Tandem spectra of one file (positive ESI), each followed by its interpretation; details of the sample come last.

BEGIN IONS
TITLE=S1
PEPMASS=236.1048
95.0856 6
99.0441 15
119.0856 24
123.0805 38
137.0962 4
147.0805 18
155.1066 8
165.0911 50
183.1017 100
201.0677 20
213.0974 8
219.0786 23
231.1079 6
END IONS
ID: The ion is C10H19ClNO3+. RT = 5.9 min.
Peaks:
219.0786: C10H16ClO3+
201.0677: C10H14ClO2+
155.1066: C9H15O2+
137.0962: C9H13O+
123.0805: C8H11O+
119.0856: C9H11+
99.0441: C5H7O2+
95.0856: C7H11+

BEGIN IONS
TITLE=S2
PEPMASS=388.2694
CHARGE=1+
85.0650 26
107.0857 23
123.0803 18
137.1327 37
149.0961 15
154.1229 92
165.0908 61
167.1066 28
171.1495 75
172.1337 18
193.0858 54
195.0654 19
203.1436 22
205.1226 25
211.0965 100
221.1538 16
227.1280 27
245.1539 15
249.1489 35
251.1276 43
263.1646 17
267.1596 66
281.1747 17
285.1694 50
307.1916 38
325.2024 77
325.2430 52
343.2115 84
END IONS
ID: Best ion formula, uncertain: C20H38NO6+. RT = 5.9 min.
Peaks:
343.2115: C18H31O6+
285.1694: C15H25O5+
227.1280: C12H19O4+
211.0965: C11H15O4+
205.1226: C13H17O2+
203.1436: C14H19O+
195.0654: C10H11O4+
193.0858: C11H13O3+
172.1337: C9H18NO2+
167.1066: C10H15O2+
165.0908: C10H13O2+
154.1229: C9H16NO+
149.0961: C10H13O+
137.1327: C10H17+
123.0803: C8H11O+
107.0857: C8H11+
85.0650: C5H9O+

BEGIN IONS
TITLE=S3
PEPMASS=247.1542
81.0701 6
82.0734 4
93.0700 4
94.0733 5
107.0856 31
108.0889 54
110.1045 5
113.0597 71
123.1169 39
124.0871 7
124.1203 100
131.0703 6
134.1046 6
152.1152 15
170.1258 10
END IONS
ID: Likely formula C12H22O5 ([M+H]+, ion C12H23O5+). Some main peaks are unassigned, so the spectrum may be mixed. RT = 6.0 min

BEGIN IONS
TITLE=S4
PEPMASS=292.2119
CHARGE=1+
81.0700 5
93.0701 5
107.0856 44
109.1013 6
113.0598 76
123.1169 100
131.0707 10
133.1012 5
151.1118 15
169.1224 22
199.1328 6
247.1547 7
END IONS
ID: Best ion formula, uncertain: C14H30NO5+. RT = 6.0 min.
Peaks:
247.1547: C12H23O5+
199.1328: C11H19O3+
151.1118: C10H15O+
133.1012: C10H13+
131.0707: C6H11O3+
123.1169: C9H15+
113.0598: C6H9O2+
109.1013: C8H13+
107.0856: C8H11+
93.0701: C7H9+
81.0700: C6H9+

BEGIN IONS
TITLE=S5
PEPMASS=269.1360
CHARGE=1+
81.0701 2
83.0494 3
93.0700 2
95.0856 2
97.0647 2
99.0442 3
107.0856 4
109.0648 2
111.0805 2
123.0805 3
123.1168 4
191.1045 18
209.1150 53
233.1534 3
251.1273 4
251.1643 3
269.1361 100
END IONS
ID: Likely formula C12H22O5 ([M+Na]+, ion C12H22NaO5+). RT = 6.0 min.
Peaks:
269.1361: C12H22NaO5+ (precursor)
209.1150: C10H18NaO3+
191.1045: C10H16NaO2+
123.1168: C9H15+
123.0805: C8H11O+
111.0805: C7H11O+
109.0648: C7H9O+
107.0856: C8H11+
99.0442: C5H7O2+
97.0647: C6H9O+
95.0856: C7H11+
93.0700: C7H9+
83.0494: C5H7O+
81.0701: C6H9+

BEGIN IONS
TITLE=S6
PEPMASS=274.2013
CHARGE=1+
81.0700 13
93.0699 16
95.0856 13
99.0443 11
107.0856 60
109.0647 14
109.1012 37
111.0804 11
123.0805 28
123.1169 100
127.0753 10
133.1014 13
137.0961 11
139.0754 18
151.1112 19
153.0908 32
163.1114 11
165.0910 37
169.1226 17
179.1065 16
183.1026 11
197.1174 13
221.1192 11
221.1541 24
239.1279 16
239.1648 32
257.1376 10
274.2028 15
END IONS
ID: Likely formula C14H24O4 ([M+NH4]+, ion C14H28NO4+). RT = 6.0 min.
Peaks:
274.2028: C14H28NO4+ (precursor)
239.1648: C14H23O3+
221.1541: C14H21O2+
197.1174: C11H17O3+
179.1065: C11H15O2+
169.1226: C10H17O2+
163.1114: C11H15O+
139.0754: C8H11O2+
137.0961: C9H13O+
133.1014: C10H13+
127.0753: C7H11O2+
123.1169: C9H15+
123.0805: C8H11O+
111.0804: C7H11O+
109.1012: C8H13+
109.0647: C7H9O+
107.0856: C8H11+
99.0443: C5H7O2+
95.0856: C7H11+
93.0699: C7H9+
81.0700: C6H9+

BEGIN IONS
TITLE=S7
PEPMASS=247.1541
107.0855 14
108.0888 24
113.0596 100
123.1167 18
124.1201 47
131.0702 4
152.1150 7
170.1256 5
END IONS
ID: Likely formula C12H22O5 ([M+H]+, ion C12H23O5+). RT = 6.1 min.
Peaks:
131.0702: C6H11O3+
123.1167: C9H15+
113.0596: C6H9O2+
107.0855: C8H11+

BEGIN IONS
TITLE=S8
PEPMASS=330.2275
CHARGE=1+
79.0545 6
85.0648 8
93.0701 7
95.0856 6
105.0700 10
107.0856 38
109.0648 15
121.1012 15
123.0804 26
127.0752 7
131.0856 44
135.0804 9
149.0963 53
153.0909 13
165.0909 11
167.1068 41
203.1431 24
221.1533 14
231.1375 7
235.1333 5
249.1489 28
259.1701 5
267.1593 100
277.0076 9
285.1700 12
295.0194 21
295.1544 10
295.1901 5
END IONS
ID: Likely formula C17H28O5 ([M+NH4]+, ion C17H32NO5+). RT = 6.1 min.
Peaks:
295.1901: C17H27O4+
285.1700: C15H25O5+
267.1593: C15H23O4+
259.1701: C17H23O2+
249.1489: C15H21O3+
235.1333: C14H19O3+
231.1375: C15H19O2+
221.1533: C14H21O2+
203.1431: C14H19O+
167.1068: C10H15O2+
165.0909: C10H13O2+
153.0909: C9H13O2+
149.0963: C10H13O+
135.0804: C9H11O+
131.0856: C10H11+
127.0752: C7H11O2+
123.0804: C8H11O+
109.0648: C7H9O+
107.0856: C8H11+
105.0700: C8H9+
95.0856: C7H11+
93.0701: C7H9+
85.0648: C5H9O+
79.0545: C6H7+

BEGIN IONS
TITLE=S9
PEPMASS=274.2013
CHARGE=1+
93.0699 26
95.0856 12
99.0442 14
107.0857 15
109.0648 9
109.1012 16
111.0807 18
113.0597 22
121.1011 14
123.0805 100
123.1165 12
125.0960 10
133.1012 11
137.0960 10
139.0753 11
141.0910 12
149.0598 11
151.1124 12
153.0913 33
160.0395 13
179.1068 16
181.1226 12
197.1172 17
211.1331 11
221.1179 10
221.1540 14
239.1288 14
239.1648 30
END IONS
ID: Likely formula C14H24O4 ([M+NH4]+, ion C14H28NO4+). RT = 6.1 min.
Peaks:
239.1648: C14H23O3+
221.1540: C14H21O2+
211.1331: C12H19O3+
197.1172: C11H17O3+
181.1226: C11H17O2+
179.1068: C11H15O2+
149.0598: C9H9O2+
141.0910: C8H13O2+
139.0753: C8H11O2+
137.0960: C9H13O+
133.1012: C10H13+
125.0960: C8H13O+
123.1165: C9H15+
123.0805: C8H11O+
113.0597: C6H9O2+
111.0807: C7H11O+
109.1012: C8H13+
109.0648: C7H9O+
107.0857: C8H11+
99.0442: C5H7O2+
95.0856: C7H11+
93.0699: C7H9+

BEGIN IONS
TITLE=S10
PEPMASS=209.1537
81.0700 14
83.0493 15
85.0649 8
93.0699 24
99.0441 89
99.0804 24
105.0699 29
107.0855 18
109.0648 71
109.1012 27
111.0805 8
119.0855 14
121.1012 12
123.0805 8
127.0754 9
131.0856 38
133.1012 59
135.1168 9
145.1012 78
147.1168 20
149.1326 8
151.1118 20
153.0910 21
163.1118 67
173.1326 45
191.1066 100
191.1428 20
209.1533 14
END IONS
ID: Likely formula C13H20O2 ([M+H]+, ion C13H21O2+). RT = 6.2 min.
Peaks:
209.1533: C13H21O2+ (precursor)
191.1428: C13H19O+
173.1326: C13H17+
163.1118: C11H15O+
153.0910: C9H13O2+
151.1118: C10H15O+
149.1326: C11H17+
147.1168: C11H15+
145.1012: C11H13+
135.1168: C10H15+
133.1012: C10H13+
131.0856: C10H11+
127.0754: C7H11O2+
123.0805: C8H11O+
119.0855: C9H11+
111.0805: C7H11O+
109.1012: C8H13+
109.0648: C7H9O+
107.0855: C8H11+
105.0699: C8H9+
99.0804: C6H11O+
99.0441: C5H7O2+
93.0699: C7H9+
85.0649: C5H9O+
83.0493: C5H7O+
81.0700: C6H9+

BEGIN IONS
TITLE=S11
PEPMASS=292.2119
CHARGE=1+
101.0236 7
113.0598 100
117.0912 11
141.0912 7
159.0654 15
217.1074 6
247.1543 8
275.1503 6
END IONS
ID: Likely formula C14H26O5 ([M+NH4]+, ion C14H30NO5+). RT = 6.2 min.
Peaks:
247.1543: C12H23O5+
159.0654: C7H11O4+
141.0912: C8H13O2+
117.0912: C6H13O2+
113.0598: C6H9O2+
101.0236: C4H5O3+

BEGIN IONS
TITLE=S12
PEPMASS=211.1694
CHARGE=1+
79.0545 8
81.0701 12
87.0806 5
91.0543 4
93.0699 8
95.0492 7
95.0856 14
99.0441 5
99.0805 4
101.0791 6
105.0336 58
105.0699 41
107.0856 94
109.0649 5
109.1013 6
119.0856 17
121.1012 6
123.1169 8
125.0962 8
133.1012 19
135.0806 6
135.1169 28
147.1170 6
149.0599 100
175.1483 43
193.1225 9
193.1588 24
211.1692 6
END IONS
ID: Likely formula C13H22O2 ([M+H]+, ion C13H23O2+). RT = 6.3 min.
Peaks:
211.1692: C13H23O2+ (precursor)
193.1588: C13H21O+
175.1483: C13H19+
147.1170: C11H15+
135.1169: C10H15+
133.1012: C10H13+
125.0962: C8H13O+
123.1169: C9H15+
109.1013: C8H13+
109.0649: C7H9O+
107.0856: C8H11+
105.0699: C8H9+
99.0805: C6H11O+
99.0441: C5H7O2+
95.0856: C7H11+
95.0492: C6H7O+
93.0699: C7H9+
91.0543: C7H7+
87.0806: C5H11O+
81.0701: C6H9+
79.0545: C6H7+

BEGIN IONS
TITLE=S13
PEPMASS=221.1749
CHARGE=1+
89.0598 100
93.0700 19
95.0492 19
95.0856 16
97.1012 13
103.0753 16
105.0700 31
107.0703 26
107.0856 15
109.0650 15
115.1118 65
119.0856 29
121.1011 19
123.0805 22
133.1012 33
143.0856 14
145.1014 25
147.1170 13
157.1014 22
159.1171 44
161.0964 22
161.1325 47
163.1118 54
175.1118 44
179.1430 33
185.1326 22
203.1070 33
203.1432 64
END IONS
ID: Likely formula C11H24O4 ([M+H]+, ion C11H25O4+). RT = 6.3 min

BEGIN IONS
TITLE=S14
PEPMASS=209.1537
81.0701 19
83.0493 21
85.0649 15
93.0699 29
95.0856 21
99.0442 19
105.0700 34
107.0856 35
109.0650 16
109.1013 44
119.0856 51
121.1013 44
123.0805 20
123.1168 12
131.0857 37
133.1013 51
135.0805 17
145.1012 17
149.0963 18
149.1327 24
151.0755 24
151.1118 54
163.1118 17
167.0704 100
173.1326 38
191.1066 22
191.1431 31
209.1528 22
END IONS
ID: The ion is C13H21O2+. RT = 6.4 min.
Peaks:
209.1528: C13H21O2+ (precursor)
191.1431: C13H19O+
173.1326: C13H17+
163.1118: C11H15O+
151.1118: C10H15O+
151.0755: C9H11O2+
149.1327: C11H17+
149.0963: C10H13O+
145.1012: C11H13+
135.0805: C9H11O+
133.1013: C10H13+
131.0857: C10H11+
123.1168: C9H15+
123.0805: C8H11O+
119.0856: C9H11+
109.1013: C8H13+
109.0650: C7H9O+
107.0856: C8H11+
105.0700: C8H9+
99.0442: C5H7O2+
95.0856: C7H11+
93.0699: C7H9+
85.0649: C5H9O+
83.0493: C5H7O+
81.0701: C6H9+

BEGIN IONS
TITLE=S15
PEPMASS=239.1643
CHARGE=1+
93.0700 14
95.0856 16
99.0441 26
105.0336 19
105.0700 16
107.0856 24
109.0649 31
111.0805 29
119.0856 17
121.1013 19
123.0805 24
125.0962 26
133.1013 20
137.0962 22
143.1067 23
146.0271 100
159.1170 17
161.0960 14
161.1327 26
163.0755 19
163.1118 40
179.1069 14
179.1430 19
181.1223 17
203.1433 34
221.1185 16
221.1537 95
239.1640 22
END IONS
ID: Likely formula C14H22O3 ([M+H]+, ion C14H23O3+). RT = 6.6 min.
Peaks:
239.1640: C14H23O3+ (precursor)
221.1537: C14H21O2+
203.1433: C14H19O+
181.1223: C11H17O2+
179.1430: C12H19O+
179.1069: C11H15O2+
163.1118: C11H15O+
161.1327: C12H17+
161.0960: C11H13O+
159.1170: C12H15+
143.1067: C8H15O2+
137.0962: C9H13O+
133.1013: C10H13+
125.0962: C8H13O+
123.0805: C8H11O+
119.0856: C9H11+
111.0805: C7H11O+
109.0649: C7H9O+
107.0856: C8H11+
105.0700: C8H9+
105.0336: C7H5O+
99.0441: C5H7O2+
95.0856: C7H11+
93.0700: C7H9+

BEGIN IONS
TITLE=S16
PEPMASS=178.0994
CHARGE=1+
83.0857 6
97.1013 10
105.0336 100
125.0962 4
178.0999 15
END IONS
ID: Tentatively 8-chlorooctanamide, NC(=O)CCCCCCCCl (C8H16ClNO, [M+H]+). RT = 6.8 min.
Structure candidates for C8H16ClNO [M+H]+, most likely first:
8-chlorooctanamide, NC(=O)CCCCCCCCl (0.57)
other (0.43)
Peaks:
178.0999: C8H17ClNO+ (precursor)
97.1013: C7H13+
83.0857: C6H11+

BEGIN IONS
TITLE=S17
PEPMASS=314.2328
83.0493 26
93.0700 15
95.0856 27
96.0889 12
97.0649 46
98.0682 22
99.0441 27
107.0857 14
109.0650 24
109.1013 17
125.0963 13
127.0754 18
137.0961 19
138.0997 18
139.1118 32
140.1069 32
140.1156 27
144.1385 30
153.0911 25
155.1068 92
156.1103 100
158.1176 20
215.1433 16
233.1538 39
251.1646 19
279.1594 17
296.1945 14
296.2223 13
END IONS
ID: The ion is C17H32NO4+. A better scan would help confirm this. RT = 6.8 min.
Peaks:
296.2223: C17H30NO3+
251.1646: C15H23O3+
233.1538: C15H21O2+
215.1433: C15H19O+
155.1068: C9H15O2+
153.0911: C9H13O2+
144.1385: C8H18NO+
140.1069: C8H14NO+
139.1118: C9H15O+
137.0961: C9H13O+
127.0754: C7H11O2+
125.0963: C8H13O+
109.1013: C8H13+
109.0650: C7H9O+
107.0857: C8H11+
99.0441: C5H7O2+
97.0649: C6H9O+
95.0856: C7H11+
93.0700: C7H9+
83.0493: C5H7O+

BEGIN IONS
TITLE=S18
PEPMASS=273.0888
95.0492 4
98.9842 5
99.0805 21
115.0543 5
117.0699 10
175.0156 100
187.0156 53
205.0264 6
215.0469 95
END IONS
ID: Best ion formula, uncertain: C12H18O5P+. RT = 6.9 min.
Peaks:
215.0469: C9H12O4P+
205.0264: C7H10O5P+
187.0156: C7H8O4P+
175.0156: C6H8O4P+
117.0699: C9H9+
115.0543: C9H7+
99.0805: C6H11O+
98.9842: H4O4P+
95.0492: C6H7O+

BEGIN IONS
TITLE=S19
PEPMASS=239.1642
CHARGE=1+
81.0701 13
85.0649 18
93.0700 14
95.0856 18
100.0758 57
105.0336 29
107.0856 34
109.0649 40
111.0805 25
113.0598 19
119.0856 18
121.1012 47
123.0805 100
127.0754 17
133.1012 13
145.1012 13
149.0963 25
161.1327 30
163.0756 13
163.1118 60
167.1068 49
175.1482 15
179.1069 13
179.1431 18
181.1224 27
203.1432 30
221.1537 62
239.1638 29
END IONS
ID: Likely formula C14H22O3 ([M+H]+, ion C14H23O3+). RT = 6.9 min.
Peaks:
239.1638: C14H23O3+ (precursor)
221.1537: C14H21O2+
203.1432: C14H19O+
181.1224: C11H17O2+
179.1431: C12H19O+
179.1069: C11H15O2+
175.1482: C13H19+
167.1068: C10H15O2+
163.1118: C11H15O+
161.1327: C12H17+
149.0963: C10H13O+
145.1012: C11H13+
133.1012: C10H13+
127.0754: C7H11O2+
123.0805: C8H11O+
119.0856: C9H11+
113.0598: C6H9O2+
111.0805: C7H11O+
109.0649: C7H9O+
107.0856: C8H11+
105.0336: C7H5O+
95.0856: C7H11+
93.0700: C7H9+
85.0649: C5H9O+
81.0701: C6H9+

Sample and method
Source given for the study: environmental samples
Acquired on: Q Exactive
Study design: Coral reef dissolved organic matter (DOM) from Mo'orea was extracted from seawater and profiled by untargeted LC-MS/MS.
Material: seawater DOM (PPL extract)
Method: Q Exactive LC-MS/MS, PPL extract
Setting: coral reef, Mo'orea
Project: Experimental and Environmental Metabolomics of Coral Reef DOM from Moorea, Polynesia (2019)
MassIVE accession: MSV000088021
